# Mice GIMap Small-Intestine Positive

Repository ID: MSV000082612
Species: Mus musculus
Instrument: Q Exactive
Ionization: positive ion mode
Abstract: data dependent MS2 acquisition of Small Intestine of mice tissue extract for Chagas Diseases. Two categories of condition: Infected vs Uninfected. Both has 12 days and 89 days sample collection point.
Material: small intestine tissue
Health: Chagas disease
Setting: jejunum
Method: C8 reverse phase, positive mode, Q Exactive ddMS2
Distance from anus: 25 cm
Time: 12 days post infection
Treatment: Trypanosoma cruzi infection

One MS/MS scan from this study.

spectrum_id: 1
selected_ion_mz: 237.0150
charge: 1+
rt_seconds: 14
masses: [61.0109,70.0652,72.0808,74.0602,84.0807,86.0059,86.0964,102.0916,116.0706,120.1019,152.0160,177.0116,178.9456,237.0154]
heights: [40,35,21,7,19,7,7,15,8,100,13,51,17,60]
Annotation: Likely formula C10H8N2OS2 ([M+H]+, ion C10H9N2OS2+).
